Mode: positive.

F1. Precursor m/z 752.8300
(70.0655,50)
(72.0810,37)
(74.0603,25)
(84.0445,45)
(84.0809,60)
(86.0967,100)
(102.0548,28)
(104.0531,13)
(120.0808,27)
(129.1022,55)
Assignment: Low-mass fragments fit 129.1022 C6H13N2O+, 120.0808 C8H10N+, 102.0548 C4H8NO2+, 86.0967 C5H12N+, 84.0809 C5H10N+, 84.0445 C4H6NO+, 74.0603 C3H8NO+, 72.0810 C4H10N+, 70.0655 C4H8N+. It comes off at 6.7 min.

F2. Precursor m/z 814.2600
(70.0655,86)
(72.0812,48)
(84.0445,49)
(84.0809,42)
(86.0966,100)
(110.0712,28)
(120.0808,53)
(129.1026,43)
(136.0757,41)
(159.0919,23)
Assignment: Low-mass fragments fit 159.0919 C10H11N2+, 136.0757 C8H10NO+, 129.1026 C6H13N2O+, 120.0808 C8H10N+, 110.0712 C5H8N3+, 86.0966 C5H12N+, 84.0809 C5H10N+, 84.0445 C4H6NO+, 72.0812 C4H10N+, 70.0655 C4H8N+. It comes off at 5.7 min.

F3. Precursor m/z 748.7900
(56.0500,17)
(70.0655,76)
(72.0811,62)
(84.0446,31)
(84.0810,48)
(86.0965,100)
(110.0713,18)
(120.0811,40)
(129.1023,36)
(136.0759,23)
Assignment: Ranked ion formulas (unconfirmed): C50H102NO2+ (80% of fragment height). Low-mass fragments fit 136.0759 C8H10NO+, 120.0811 C8H10N+, 86.0965 C5H12N+, 84.0810 C5H10N+, 84.0446 C4H6NO+, 72.0811 C4H10N+, 70.0655 C4H8N+, 56.0500 C3H6N+. It comes off at 5.7 min.

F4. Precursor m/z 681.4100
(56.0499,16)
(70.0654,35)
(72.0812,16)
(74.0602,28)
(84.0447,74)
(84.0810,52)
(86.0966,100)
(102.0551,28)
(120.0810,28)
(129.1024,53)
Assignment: Low-mass fragments fit 129.1024 C6H13N2O+, 120.0810 C8H10N+, 102.0551 C4H8NO2+, 86.0966 C5H12N+, 84.0810 C5H10N+, 84.0447 C4H6NO+, 74.0602 C3H8NO+, 72.0812 C4H10N+, 70.0654 C4H8N+, 56.0499 C3H6N+. It comes off at 12.1 min.

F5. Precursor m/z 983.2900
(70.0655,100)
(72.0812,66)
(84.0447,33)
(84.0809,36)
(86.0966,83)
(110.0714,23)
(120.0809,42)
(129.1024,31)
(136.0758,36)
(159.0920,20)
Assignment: Low-mass fragments fit 159.0920 C10H11N2+, 136.0758 C8H10NO+, 129.1024 C6H13N2O+, 120.0809 C8H10N+, 110.0714 C5H8N3+, 86.0966 C5H12N+, 84.0809 C5H10N+, 84.0447 C4H6NO+, 72.0812 C4H10N+, 70.0655 C4H8N+. It comes off at 5.4 min.

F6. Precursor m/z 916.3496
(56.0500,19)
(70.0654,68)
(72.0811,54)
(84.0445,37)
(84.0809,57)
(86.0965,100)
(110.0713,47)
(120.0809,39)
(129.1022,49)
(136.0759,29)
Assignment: Low-mass fragments fit 136.0759 C8H10NO+, 120.0809 C8H10N+, 110.0713 C5H8N3+, 86.0965 C5H12N+, 84.0809 C5H10N+, 84.0445 C4H6NO+, 72.0811 C4H10N+, 70.0654 C4H8N+, 56.0500 C3H6N+. It comes off at 5.3 min.

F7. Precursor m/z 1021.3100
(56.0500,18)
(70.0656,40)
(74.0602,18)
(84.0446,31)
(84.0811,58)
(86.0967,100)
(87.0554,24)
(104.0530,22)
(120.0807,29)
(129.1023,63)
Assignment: Low-mass fragments fit 129.1023 C6H13N2O+, 120.0807 C8H10N+, 87.0554 C3H7N2O+, 86.0967 C5H12N+, 84.0811 C5H10N+, 84.0446 C4H6NO+, 74.0602 C3H8NO+, 70.0656 C4H8N+, 56.0500 C3H6N+. It comes off at 6.0 min.

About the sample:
Species: Mus musculus
Acquired on: Q Exactive
Study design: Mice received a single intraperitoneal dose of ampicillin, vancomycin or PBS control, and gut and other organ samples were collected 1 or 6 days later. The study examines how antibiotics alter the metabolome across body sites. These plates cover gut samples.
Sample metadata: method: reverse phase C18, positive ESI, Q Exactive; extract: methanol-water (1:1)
Project: ABX 3D Mouse Plates 1-16
Repository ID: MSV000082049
